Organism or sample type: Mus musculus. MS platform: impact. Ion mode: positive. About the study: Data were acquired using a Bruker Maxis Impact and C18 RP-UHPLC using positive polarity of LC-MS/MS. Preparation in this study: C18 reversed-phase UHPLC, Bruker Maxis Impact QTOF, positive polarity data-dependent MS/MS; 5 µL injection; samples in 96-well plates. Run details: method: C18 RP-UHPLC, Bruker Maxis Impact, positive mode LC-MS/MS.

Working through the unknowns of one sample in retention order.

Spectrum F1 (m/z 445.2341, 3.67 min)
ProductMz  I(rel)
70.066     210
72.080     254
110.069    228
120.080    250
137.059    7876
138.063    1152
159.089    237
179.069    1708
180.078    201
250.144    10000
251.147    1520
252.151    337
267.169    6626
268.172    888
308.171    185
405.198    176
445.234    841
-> Tentatively JBIR-94, COc1cc(CCC(=O)NCCCCNC(=O)CCc2ccc(O)c(OC)c2)ccc1O (C24H32N2O6, [M+H]+). Estimated probability 0.67.
Structure candidates for C24H32N2O6 [M+H]+, most likely first: JBIR-94, COc1cc(CCC(=O)NCCCCNC(=O)CCc2ccc(O)c(OC)c2)ccc1O, p=67%; something else, p=33%
Assigned peaks: 137.059 = C8H9O2+; 179.069 = C10H11O3+; 250.144 = C14H20NO3+; 267.169 = C14H23N2O3+; 445.234 = precursor

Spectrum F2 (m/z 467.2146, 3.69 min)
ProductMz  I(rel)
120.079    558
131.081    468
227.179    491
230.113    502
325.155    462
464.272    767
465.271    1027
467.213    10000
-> The ion is C24H32N2NaO6+. Another ion of the same compound would help confirm this.

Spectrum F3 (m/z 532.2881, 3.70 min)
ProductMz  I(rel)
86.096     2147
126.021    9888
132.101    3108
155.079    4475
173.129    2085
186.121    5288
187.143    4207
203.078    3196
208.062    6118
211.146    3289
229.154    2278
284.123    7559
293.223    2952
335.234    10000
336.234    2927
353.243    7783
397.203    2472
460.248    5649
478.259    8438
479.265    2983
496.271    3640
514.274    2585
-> Fragments with one fitting formula: 86.096 C5H12N+.
